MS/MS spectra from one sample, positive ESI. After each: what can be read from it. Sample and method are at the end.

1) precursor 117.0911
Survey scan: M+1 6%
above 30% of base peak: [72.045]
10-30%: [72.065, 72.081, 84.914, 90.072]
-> Ion C6H13O2+, likely [M+H]+ of C6H12O2; structure open. Much of the strong signal is not assigned to this ion. tR 12.8 min. Collision energy 35.

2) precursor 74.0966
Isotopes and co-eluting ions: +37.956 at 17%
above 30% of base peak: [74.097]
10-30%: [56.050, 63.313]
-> Ion formula C4H12N+; adduct and structure open. This scan alone may not settle the call. tR 12.8 min. Collision energy 35.

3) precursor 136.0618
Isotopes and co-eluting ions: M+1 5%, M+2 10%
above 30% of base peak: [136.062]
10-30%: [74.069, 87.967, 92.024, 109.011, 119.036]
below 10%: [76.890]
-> Losses from the precursor: NH3 to 119.036. Ion formula C5H6N5+; adduct and structure open. tR 12.8 min. Collision energy 35.

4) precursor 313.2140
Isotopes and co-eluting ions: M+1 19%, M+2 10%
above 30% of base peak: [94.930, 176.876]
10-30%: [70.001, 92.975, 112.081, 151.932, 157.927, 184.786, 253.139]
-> Ion formula C16H34KO3+; adduct and structure open. Another ion of the same compound would help confirm this. Much of the strong signal is not assigned to this ion. tR 12.8 min. Collision energy 35.

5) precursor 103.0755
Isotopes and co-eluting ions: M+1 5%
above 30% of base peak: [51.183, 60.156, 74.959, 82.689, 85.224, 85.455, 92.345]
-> Ion formula C5H11O2+; adduct and structure open. This scan alone may not settle the call. Much of the strong signal is not assigned to this ion. tR 12.9 min. Collision energy 35.

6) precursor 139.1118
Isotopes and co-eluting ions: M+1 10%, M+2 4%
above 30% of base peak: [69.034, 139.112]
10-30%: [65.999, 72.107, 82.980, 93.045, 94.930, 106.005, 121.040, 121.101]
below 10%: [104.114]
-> Losses from the precursor: H2O to 121.101. [M+H]+ of C9H14O; a weak lead is Isophorone, CC1=CC(=O)CC(C)(C)C1 or something close to it. This scan alone may not settle the call. tR 12.9 min. Collision energy 35.
Possible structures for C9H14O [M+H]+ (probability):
- 0.48 Isophorone, CC1=CC(=O)CC(C)(C)C1
- 0.06 3,4,5-trimethylcyclohex-2-en-1-one, CC1=CC(=O)CC(C)C1C
- 0.05 4-ethyl-3,4-dimethylcyclopent-2-en-1-one, CCC1(C)CC(=O)C=C1C
- 0.03 5-ethyl-3-methylcyclohex-2-en-1-one, CCC1CC(=O)C=C(C)C1
- 0.38 none of these

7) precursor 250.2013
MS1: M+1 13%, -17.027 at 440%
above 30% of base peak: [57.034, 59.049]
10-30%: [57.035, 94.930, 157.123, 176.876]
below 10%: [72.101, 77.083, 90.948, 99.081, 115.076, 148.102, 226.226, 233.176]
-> Best ion formula, uncertain: C12H28NO4+. tR 12.9 min. Collision energy 35.
Possible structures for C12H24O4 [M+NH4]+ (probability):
- 0.31 C=CCOCC(C)OCC(C)OCC(C)O
- 0.05 2-[2-(2-prop-2-enoxypropoxy)propoxy]propan-1-ol, C=CCOC(C)COC(C)COC(C)CO
- 0.64 none of these

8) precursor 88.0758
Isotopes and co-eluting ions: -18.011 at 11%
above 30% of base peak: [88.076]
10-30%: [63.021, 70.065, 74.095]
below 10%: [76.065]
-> Losses from the precursor: H2O to 70.065. Ion C4H10NO+, likely [M+H]+ of C4H9NO; structure open. tR 12.9 min. Collision energy 35.

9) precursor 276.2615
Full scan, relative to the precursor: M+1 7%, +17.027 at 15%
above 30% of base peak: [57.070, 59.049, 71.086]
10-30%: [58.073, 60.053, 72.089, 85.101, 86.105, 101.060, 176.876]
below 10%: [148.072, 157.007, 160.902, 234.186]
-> Ion C16H35O3+, likely [M+H]+ of C16H34O3; structure open. The selected precursor is its M+1 isotope peak. tR 12.9 min. Collision energy 35.

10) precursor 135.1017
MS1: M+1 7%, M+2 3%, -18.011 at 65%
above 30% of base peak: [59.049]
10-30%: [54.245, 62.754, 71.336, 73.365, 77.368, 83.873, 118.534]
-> Ion formula C6H15O3+; adduct and structure open. This scan alone may not settle the call. Much of the strong signal is not assigned to this ion. tR 12.9 min. Collision energy 35.

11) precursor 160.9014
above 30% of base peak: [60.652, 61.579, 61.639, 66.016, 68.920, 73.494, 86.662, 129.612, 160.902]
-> Likely inorganic or metal-containing ion. This scan alone may not settle the call. tR 12.9 min. Collision energy 35.

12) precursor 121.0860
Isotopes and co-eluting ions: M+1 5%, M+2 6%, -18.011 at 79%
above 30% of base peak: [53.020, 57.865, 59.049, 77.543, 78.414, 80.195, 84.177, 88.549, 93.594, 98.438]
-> Ion C5H13O3+, likely [M+H]+ of C5H12O3; structure open. Much of the strong signal is not assigned to this ion. tR 12.9 min. Collision energy 35.

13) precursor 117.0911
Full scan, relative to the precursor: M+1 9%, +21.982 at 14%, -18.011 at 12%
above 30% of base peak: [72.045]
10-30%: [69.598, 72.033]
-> Ion formula C6H13O2+; adduct and structure open. This scan alone may not settle the call. Much of the strong signal is not assigned to this ion. tR 12.9 min. Collision energy 35.

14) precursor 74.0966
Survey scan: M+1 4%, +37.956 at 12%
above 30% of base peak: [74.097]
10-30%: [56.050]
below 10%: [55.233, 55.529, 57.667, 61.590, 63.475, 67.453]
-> Ion formula C4H12N+; adduct and structure open. This scan alone may not settle the call. tR 12.9 min. Collision energy 35.

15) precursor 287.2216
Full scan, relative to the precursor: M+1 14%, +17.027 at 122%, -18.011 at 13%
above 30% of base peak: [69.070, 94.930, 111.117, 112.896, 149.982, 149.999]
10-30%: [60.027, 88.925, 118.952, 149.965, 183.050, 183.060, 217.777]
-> Best ion formula, uncertain: C16H31O4+. Much of the strong signal is not assigned to this ion. tR 12.9 min. Collision energy 35.

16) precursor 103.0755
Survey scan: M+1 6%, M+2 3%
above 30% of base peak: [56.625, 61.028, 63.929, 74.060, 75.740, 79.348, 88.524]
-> Losses from the precursor: C3H6 to 61.028. Ion C5H11O2+, likely [M+H]+ of C5H10O2; structure open. Much of the strong signal is not assigned to this ion. tR 13.0 min. Collision energy 35.

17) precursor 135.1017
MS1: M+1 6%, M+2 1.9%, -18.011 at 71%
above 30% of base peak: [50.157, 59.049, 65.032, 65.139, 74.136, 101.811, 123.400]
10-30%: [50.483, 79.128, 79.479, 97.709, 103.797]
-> Ion formula C6H15O3+; adduct and structure open. This scan alone may not settle the call. Much of the strong signal is not assigned to this ion. tR 13.0 min. Collision energy 35.

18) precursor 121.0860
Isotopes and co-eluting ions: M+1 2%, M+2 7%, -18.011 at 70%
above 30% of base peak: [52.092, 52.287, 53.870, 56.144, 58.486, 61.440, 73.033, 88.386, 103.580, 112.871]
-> Ion formula C5H13O3+; adduct and structure open. This scan alone may not settle the call. Much of the strong signal is not assigned to this ion. tR 13.0 min. Collision energy 35.

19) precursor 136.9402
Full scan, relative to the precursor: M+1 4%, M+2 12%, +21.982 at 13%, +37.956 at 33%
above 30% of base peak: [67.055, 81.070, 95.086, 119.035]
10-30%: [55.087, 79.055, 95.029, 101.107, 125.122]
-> No confident formula. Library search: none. tR 13.0 min. Collision energy 35.

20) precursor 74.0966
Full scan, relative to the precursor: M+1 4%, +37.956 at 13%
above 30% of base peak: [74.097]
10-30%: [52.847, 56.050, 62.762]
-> Ion formula C4H12N+; adduct and structure open. This scan alone may not settle the call. tR 13.0 min. Collision energy 35.

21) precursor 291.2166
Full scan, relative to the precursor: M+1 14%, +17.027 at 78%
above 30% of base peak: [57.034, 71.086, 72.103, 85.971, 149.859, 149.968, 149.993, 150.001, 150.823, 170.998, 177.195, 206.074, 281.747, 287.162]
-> Best ion formula, uncertain: C15H31O5+. Much of the strong signal is not assigned to this ion. tR 13.0 min. Collision energy 35.

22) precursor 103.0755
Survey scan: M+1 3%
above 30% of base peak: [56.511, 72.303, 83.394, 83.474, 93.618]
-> Best ion formula, uncertain: C5H11O2+. This scan alone may not settle the call. Much of the strong signal is not assigned to this ion. tR 13.0 min. Collision energy 35.

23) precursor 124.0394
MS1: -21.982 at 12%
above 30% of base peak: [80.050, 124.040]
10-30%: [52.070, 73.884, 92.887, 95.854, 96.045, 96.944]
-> Losses from the precursor: CO to 96.045, CO2 to 80.050. [M+H]+ of C6H5NO2; best candidate, uncertain: nicotinic acid, O=C(O)c1cccnc1. tR 13.0 min. Collision energy 35.
Possible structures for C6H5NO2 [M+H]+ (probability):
- 0.61 nicotinic acid, O=C(O)c1cccnc1
- 0.24 Isonicotinic acid, O=C(O)c1ccncc1
- 0.15 none of these

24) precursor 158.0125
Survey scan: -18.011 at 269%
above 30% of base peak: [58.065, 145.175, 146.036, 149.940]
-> Likely inorganic or metal-containing ion. This scan alone may not settle the call. tR 13.0 min. Collision energy 35.

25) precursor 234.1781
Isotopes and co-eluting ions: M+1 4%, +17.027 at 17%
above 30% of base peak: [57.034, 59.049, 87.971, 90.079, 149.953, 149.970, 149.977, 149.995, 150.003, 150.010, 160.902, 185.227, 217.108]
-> Ion formula C12H25O4+; adduct and structure open. The selected precursor is its M+1 isotope peak. tR 13.1 min. Collision energy 35.

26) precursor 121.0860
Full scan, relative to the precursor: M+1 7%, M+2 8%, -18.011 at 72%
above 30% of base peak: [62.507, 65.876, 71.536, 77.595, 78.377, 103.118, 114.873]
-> Best ion formula, uncertain: C5H13O3+. This scan alone may not settle the call. Much of the strong signal is not assigned to this ion. tR 13.1 min. Collision energy 35.

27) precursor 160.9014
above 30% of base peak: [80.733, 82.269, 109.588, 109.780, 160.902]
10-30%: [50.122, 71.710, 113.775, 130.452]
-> Likely inorganic or metal-containing ion. This scan alone may not settle the call. tR 13.1 min. Collision energy 35.

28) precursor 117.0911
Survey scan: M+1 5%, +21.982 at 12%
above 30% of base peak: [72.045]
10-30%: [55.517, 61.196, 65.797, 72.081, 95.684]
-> Ion C6H13O2+, likely [M+H]+ of C6H12O2; structure open. Much of the strong signal is not assigned to this ion. tR 13.1 min. Collision energy 35.

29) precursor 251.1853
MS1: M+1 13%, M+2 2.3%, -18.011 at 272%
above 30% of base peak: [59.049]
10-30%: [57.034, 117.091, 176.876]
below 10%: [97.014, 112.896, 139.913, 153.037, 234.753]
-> [M+H]+ of C12H26O5; best candidate, uncertain: Tetrapropylene glycol, CC(O)COC(C)COC(C)COC(C)CO. tR 13.1 min. Collision energy 35.
Possible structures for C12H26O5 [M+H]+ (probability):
- 0.53 Tetrapropylene glycol, CC(O)COC(C)COC(C)COC(C)CO
- 0.06 CC(O)COC(C)COCC(C)OCC(C)O
- 0.05 1-[2-[2-(2-hydroxypropoxy)propoxy]propoxy]propan-2-ol, CC(O)COCC(C)OCC(C)OCC(C)O
- 0.05 CC(O)COCC(C)OC(C)COCC(C)O
- 0.05 3-[3-[3-(3-hydroxypropoxy)propoxy]propoxy]propan-1-ol, OCCCOCCCOCCCOCCCO
- 0.26 none of these

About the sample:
Organism or sample type: Vibrio cholerae
Instrument: Thermo Fusion Orbitrap
Strain: N16961 background
Material: bacterial cells
Method: hilic pos
Project: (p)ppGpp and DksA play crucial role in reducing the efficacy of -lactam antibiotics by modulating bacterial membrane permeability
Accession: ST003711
